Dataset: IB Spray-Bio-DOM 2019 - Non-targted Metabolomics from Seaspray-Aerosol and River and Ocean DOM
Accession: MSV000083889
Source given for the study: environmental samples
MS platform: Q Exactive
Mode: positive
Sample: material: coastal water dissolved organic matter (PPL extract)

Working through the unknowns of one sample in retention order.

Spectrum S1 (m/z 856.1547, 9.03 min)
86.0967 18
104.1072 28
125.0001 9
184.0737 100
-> Small ions: 104.1072 C5H14NO+, 86.0967 C5H12N+.

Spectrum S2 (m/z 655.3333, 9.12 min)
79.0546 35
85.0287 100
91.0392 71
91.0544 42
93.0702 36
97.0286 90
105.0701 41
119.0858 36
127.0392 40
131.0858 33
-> Best ion formula, uncertain: C33H51O13+.
Annotated peaks: 79.0546 C6H7+; 85.0287 C4H5O2+; 91.0392 C3H7O3+; 91.0544 C7H7+; 93.0702 C7H9+; 97.0286 C5H5O2+; 105.0701 C8H9+; 119.0858 C9H11+; 127.0392 C6H7O3+; 131.0858 C10H11+

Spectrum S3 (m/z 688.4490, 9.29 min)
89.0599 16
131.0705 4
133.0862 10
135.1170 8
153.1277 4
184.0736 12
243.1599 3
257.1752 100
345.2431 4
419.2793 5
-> Best ion formula, uncertain: C32H66NO14+. This ion alone may not settle the call. Confidence 0.61.
Annotated peaks: 89.0599 C4H9O2+; 131.0705 C6H11O3+; 135.1170 C10H15+; 184.0736 C9H12O4+•; 257.1752 C14H25O4+

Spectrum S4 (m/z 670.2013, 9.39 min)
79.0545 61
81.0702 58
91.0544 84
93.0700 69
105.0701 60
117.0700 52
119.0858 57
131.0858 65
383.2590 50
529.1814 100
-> Candidate ion formulas, none certain: C26H40NO17S+ (score 0.86, explains 100%). Assuming C26H40NO17S+: peaks explained: 131.0858 C10H11+, 119.0858 C9H11+, 117.0700 C9H9+, 105.0701 C8H9+, 93.0700 C7H9+, 91.0544 C7H7+, 81.0702 C6H9+, 79.0545 C6H7+.

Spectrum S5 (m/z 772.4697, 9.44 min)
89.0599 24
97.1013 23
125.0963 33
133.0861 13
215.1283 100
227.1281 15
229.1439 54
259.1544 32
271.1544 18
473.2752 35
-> Small ions: 125.0963 C8H13O+, 97.1013 C7H13+, 89.0599 C4H9O2+.

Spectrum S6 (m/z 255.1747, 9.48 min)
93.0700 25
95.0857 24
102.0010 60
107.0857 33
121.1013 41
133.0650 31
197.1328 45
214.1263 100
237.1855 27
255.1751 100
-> Composition C18H23O+; not identified further. Confidence 0.94.
Annotated peaks: 93.0700 C7H9+ (loss of C11H14O); 95.0857 C7H11+ (loss of C11H12O); 107.0857 C8H11+ (loss of C10H12O); 121.1013 C9H13+ (loss of C9H10O); 133.0650 C9H9O+ (loss of C9H14); 197.1328 C15H17+ (loss of C3H6O); 255.1751 C18H23O+ (precursor)

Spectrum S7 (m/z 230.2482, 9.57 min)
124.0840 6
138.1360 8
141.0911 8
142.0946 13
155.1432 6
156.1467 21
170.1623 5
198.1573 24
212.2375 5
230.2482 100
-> Composition C14H32NO+; not identified further. A better scan would help confirm this.

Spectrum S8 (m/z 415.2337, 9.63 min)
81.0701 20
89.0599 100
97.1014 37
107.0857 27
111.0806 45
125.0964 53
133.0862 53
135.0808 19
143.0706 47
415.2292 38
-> Candidate ion formulas, none certain: C21H35O8+ (score 0.69, explains 96%). Assuming C21H35O8+: peaks explained: 143.0706 C7H11O3+, 135.0808 C9H11O+, 125.0964 C8H13O+, 111.0806 C7H11O+, 107.0857 C8H11+, 97.1014 C7H13+, 89.0599 C4H9O2+, 81.0701 C6H9+.

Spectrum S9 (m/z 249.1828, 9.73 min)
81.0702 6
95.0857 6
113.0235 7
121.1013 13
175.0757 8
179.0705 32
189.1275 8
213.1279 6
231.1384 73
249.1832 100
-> Composition C14H26NaO2+; not identified further. This ion alone may not settle the call.

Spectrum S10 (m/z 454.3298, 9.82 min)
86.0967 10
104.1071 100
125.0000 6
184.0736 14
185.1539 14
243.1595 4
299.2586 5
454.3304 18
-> Probably LPC O-14:0, C22H48NO6P, as [M+H]+. Confidence 0.78.
Annotated peaks: 86.0967 C5H12N+; 104.1071 C5H14NO+; 125.0000 C2H6O4P+; 184.0736 C5H15NO4P+; 185.1539 C11H21O2+; 299.2586 C18H35O3+ (loss of C4H14NO3P); 454.3304 C22H49NO6P+ (precursor)

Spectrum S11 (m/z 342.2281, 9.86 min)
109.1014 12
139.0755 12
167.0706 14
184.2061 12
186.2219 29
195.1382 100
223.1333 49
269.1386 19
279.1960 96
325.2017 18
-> Composition C18H32NO5+; not identified further. A better scan would help confirm this. Confidence 0.96.
Annotated peaks: 109.1014 C8H13+; 139.0755 C8H11O2+; 167.0706 C9H11O3+ (loss of C9H21NO2); 184.2061 C12H26N+ (loss of C6H6O5); 186.2219 C12H28N+ (loss of C6H4O5); 195.1382 C12H19O2+ (loss of C6H13NO3); 223.1333 C13H19O3+ (loss of C5H13NO2); 269.1386 C14H21O5+ (loss of C4H11N); 279.1960 C17H27O3+ (loss of CH5NO2); 325.2017 C18H29O5+ (loss of NH3)

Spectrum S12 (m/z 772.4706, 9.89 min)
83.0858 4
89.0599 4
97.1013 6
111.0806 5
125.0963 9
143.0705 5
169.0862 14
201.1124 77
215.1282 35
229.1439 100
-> Small ions: 169.0862 C9H13O3+, 143.0705 C7H11O3+, 125.0963 C8H13O+, 97.1013 C7H13+.

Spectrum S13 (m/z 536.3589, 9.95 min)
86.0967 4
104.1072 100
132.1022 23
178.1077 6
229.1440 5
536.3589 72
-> Composition C30H50NO7+; not identified further. A better scan would help confirm this. Confidence 0.97.
Annotated peaks: 86.0967 C5H12N+; 104.1072 C5H14NO+; 132.1022 C6H14NO2+; 178.1077 C7H16NO4+; 229.1440 C12H21O4+; 536.3589 C30H50NO7+ (precursor)

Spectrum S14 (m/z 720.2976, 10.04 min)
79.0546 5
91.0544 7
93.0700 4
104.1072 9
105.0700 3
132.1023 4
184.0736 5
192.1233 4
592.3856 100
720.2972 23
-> Small ions: 104.1072 C5H14NO+, 91.0544 C7H7+, 79.0546 C6H7+.

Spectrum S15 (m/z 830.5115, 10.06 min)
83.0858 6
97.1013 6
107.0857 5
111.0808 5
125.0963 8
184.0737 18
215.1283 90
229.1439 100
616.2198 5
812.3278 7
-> Small ions: 125.0963 C8H13O+, 97.1013 C7H13+, 83.0858 C6H11+.
